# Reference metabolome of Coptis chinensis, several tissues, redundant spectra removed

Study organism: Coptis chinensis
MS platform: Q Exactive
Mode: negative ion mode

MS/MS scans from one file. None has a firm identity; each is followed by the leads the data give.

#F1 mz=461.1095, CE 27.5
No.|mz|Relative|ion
1|59.014|5|C2H3O2-
2|81.035|6|C5H5O-
3|83.050|4|C5H7O-
4|93.035|2|
5|109.029|2|
6|111.045|51|C6H7O2-
7|116.929|5|
8|119.050|12|C8H7O-
9|127.040|100|C6H7O3-
10|137.024|9|C7H5O3-
11|155.035|71|C7H7O4-
12|163.040|2|
13|199.025|74|C8H7O6-
14|261.077|10|C14H13O5-
Annotation: C22H21O11-; most likely C22H22O11 as [M-H]-. No structure assigned.

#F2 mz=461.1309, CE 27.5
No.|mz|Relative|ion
1|59.014|96|C2H3O2-
2|71.014|11|C3H3O2-
3|72.993|9|C2HO3-
4|83.014|2|
5|85.029|12|C4H5O2-
6|89.024|2|
7|95.013|2|
8|99.009|2|
9|101.025|8|C4H5O3-
10|113.025|16|C5H5O3-
11|123.045|2|
12|135.045|7|C8H7O2-
13|141.020|100|C6H5O4-
14|161.046|21|C6H9O5-
15|165.851|2|
16|179.035|9|C9H7O4-
17|197.045|20|C9H9O5-
18|203.108|15|C13H15O2-
19|221.118|62|C13H17O3-
20|303.072|28|C12H15O9-
21|383.171|20|
22|401.108|11|C17H21O11- (C2H4O2 lost)
23|461.130|3|precursor
Annotation: Best ion formula, uncertain: C19H25O13-.
Chance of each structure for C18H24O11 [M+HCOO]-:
  C=CC1C(OC2OC(COC(C)=O)C(O)C(O)C2O)OC=C2C(=O)OCCC21O (0.13)
  not listed (0.87)

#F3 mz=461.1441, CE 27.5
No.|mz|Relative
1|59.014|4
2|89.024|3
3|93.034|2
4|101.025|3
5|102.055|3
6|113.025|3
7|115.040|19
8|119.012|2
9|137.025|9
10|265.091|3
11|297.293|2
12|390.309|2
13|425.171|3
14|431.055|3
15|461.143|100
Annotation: Formula candidates: C17H26N4O9P- (score 0.09, explains 76%). By mass alone: 115.040 C5H7O3-, 113.025 C5H5O3-, 101.025 C4H5O3-, 89.024 C3H5O3-, 59.014 C2H3O2-.

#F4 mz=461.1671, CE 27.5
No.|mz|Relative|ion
1|72.993|52|C2HO3-
2|123.045|24|C7H7O2-
3|135.045|29|C8H7O2-
4|179.035|43|C9H7O4-
5|197.046|100|C9H9O5-
Annotation: Best ion formula, uncertain: C20H29O12-.

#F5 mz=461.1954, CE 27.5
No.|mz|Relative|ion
1|59.014|3|
2|78.959|47|O3P-
3|96.970|5|H2O4P-
4|137.097|5|C9H13O-
5|152.996|100|C3H6O5P-
6|155.108|9|C9H15O2-
7|171.007|3|
8|171.103|6|C9H15O3-
9|461.195|50|precursor
Annotation: Best ion formula, uncertain: C21H34O9P-.

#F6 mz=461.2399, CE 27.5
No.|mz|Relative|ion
1|87.009|21|C3H3O3-
2|111.009|100|C5H3O3-
3|173.009|7|C6H5O6-
4|287.223|5|C16H31O4-
5|461.240|43|precursor
Annotation: Best ion formula, uncertain: C22H37O10-.
Chance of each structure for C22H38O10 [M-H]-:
  CCCCCCCCCCCCC(=O)OCC(O)COC(=O)CC(O)(CC(=O)O)C(=O)O (0.20)
  not listed (0.80)

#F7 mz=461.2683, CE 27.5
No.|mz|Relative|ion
1|78.959|42|O3P-
2|96.970|4|
3|152.996|100|C3H6O5P-
4|171.006|2|
5|307.264|3|
6|461.268|43|precursor
Annotation: Likely the lipid LPA 20:2 (C23H43O7P, [M-H]-).

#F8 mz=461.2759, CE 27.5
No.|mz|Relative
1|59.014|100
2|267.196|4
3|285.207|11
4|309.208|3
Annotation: Formula candidates: C23H41O9- (score 0.88, explains 100%); C24H45O4S2- (score 0.09, explains 100%). Assuming C23H41O9-: peaks explained: 285.207 C16H29O4-, 59.014 C2H3O2-.

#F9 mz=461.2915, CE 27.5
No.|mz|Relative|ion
1|61.988|4|
2|78.959|4|
3|152.996|4|
4|179.144|2|
5|265.182|2|
6|301.254|5|C21H33O-
7|308.199|2|
8|345.244|72|C22H33O3-
9|363.255|20|C22H35O4- (C5H6O2 lost)
10|461.291|100|precursor
Annotation: Best ion formula, uncertain: C27H41O6-.

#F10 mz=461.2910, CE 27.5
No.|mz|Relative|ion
1|78.959|4|
2|152.996|13|
3|153.128|1|
4|193.124|2|
5|301.254|4|C21H33O-
6|327.234|2|
7|345.201|2|
8|345.244|69|C22H33O3-
9|347.259|2|
10|363.255|15|C22H35O4- (C5H6O2 lost)
11|417.300|1|
12|461.292|100|precursor
Annotation: Best ion formula, uncertain: C27H41O6-.

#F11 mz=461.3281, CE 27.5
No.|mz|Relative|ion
1|79.957|2|
2|95.050|3|C6H7O-
3|164.165|1|
4|179.038|6|
5|357.315|8|C25H41O-
6|371.332|20|C26H43O- (C2H2O4 lost)
7|373.348|56|C26H45O- (C2O4 lost)
8|417.285|2|
9|417.338|63|C27H45O3- (CO2 lost)
10|461.326|100|precursor
Annotation: C28H45O5-; most likely C28H46O5 as [M-H]-. No structure assigned.

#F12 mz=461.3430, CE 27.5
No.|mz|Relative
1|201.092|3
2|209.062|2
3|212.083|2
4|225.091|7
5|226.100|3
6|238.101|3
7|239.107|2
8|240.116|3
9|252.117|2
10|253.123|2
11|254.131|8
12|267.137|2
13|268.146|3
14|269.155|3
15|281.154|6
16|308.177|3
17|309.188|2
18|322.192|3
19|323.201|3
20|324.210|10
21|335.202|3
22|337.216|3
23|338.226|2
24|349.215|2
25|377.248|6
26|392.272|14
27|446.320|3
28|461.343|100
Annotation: Formula candidates: C32H45O2- (score 0.84, explains 87%). Top candidate: [M-H]- of C32H46O2. Assuming C32H45O2-: main product ions: 377.248 C26H33O2-, 337.216 C23H29O2-, 335.202 C23H27O2-, 323.201 C22H27O2-, 309.188 C21H25O2-, 281.154 C19H21O2-, 269.155 C18H21O2-, 253.123 C17H17O2-, 225.091 C15H13O2-, 201.092 C13H13O2-.

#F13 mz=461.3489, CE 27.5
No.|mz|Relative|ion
1|59.014|100|C2H3O2-
2|152.996|5|
3|327.291|2|
Annotation: A weak lead: MG 20:0;O, C23H46O5, [M+CH3COO]-.

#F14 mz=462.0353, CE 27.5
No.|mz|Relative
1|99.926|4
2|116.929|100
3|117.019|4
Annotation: Reads as inorganic or metal-containing ion.

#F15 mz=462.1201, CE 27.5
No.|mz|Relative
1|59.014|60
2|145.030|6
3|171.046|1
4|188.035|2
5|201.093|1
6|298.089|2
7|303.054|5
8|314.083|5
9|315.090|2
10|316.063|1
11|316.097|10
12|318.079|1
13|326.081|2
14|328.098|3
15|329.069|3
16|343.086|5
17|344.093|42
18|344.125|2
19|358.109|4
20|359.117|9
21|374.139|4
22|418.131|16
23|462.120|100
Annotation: Formula candidates: C25H20NO8- (score 0.68, explains 95%). Top candidate: [M-H]- of C25H21NO8. Assuming C25H20NO8-: fragments: 418.131 C24H20NO6-, 374.139 C23H20NO4-, 358.109 C22H16NO4-, 344.093 C21H14NO4-, 328.098 C21H14NO3-, 316.097 C20H14NO3-, 314.083 C20H12NO3-, 145.030 C9H5O2-, 59.014 C2H3O2-. Losses from the precursor: CO2 to 418.131.
